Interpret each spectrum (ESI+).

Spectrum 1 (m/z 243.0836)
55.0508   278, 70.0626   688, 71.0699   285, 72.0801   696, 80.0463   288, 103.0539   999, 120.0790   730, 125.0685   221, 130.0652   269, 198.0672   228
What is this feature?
Low-mass fragments fit 72.0801 C4H10N+. It comes off at 81 s.

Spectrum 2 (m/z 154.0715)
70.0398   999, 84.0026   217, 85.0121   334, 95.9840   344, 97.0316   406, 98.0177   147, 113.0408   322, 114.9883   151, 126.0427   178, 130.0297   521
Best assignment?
C5H8N5O+; most likely C5H7N5O as [M+H]+. No structure assigned. It comes off at 78 s.

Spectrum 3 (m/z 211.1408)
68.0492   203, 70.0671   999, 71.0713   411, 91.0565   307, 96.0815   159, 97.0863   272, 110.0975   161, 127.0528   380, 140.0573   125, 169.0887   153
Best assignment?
Not annotated. It comes off at 76 s.

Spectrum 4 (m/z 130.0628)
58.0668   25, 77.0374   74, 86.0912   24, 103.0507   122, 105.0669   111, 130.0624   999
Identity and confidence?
Ion formula probably C7H9NNa+. It comes off at 81 s.
Structure candidates for C7H9N [M+Na]+, most likely first: N-Methylaniline, CNc1ccccc1 15% | other 85%

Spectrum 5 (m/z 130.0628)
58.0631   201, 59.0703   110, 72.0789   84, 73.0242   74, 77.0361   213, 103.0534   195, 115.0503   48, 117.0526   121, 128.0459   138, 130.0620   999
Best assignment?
Not annotated. It comes off at 81 s.

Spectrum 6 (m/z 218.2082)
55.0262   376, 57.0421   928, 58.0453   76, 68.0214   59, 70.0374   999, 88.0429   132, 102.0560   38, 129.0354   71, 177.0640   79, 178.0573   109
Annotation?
Ion formula probably C12H28NO2+. A better scan would help confirm this. Some main peaks are unassigned, so the spectrum may be mixed. It comes off at 83 s.

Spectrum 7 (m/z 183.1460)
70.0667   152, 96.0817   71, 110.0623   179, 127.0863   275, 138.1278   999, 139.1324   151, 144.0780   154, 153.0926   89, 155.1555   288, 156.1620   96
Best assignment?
Unknown. It comes off at 74 s.

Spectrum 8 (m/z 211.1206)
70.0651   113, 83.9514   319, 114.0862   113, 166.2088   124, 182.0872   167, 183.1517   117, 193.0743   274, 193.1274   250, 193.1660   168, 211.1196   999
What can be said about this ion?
The ion is C14H15N2+. A better scan would help confirm this. It comes off at 81 s.

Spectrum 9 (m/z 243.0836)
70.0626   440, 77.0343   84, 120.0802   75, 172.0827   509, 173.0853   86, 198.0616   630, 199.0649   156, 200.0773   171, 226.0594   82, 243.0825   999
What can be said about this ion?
Neutral losses: HNCO to 200.0773, CH3NO to 198.0616. It comes off at 80 s.

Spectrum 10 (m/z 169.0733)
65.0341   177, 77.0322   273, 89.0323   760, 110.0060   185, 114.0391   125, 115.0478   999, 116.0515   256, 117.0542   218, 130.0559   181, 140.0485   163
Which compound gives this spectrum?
Ion formula probably C9H10N2Na+. Another ion of the same compound would help confirm this. Some main peaks are unassigned, so the spectrum may be mixed. It comes off at 67 s.

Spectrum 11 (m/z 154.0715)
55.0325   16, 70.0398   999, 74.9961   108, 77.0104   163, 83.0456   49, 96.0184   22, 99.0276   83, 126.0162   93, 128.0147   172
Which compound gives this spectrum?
Ion formula probably C5H8N5O+. It comes off at 78 s.
Structure candidates for C5H7N5O [M+H]+, most likely first: 1-methoxyimidazo[1,5-b][1,2,4]triazol-7-amine, COn1cnn2cnc(N)c12 9% | 1-methoxyimidazo[1,5-b][1,2,4]triazol-5-amine, COn1cnn2c(N)ncc12 4% | other 87%

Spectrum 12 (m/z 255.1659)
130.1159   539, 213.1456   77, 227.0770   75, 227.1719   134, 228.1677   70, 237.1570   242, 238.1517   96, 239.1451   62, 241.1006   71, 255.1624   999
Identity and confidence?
Neutral losses: H2O to 237.1570, CO to 227.1719. It comes off at 73 s.

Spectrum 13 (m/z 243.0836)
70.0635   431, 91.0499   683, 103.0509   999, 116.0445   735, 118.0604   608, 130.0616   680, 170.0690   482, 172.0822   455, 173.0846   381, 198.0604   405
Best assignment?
Low-mass fragments fit 70.0635 C4H8N+. Commonly read as 70.0635 (proline immonium), though other structures fit. It comes off at 80 s.

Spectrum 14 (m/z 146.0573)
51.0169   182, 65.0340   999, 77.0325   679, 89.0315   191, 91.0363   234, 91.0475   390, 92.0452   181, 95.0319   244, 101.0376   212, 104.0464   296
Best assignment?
Neutral losses: C2H2O to 104.0464. Ion formula probably C7H9NNaO+. A better scan would help confirm this. Some main peaks are unassigned, so the spectrum may be mixed. It comes off at 67 s.

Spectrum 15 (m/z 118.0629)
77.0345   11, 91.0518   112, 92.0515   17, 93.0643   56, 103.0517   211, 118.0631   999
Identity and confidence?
Neutral losses: HCN to 91.0518. Ion formula probably C6H9NNa+. It comes off at 88 s.

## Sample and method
Organism: Antarctic bacteria
MS platform: Agilent QTOF
Treatment: sodium nitroprusside (SNP)
Medium: ISP2
Data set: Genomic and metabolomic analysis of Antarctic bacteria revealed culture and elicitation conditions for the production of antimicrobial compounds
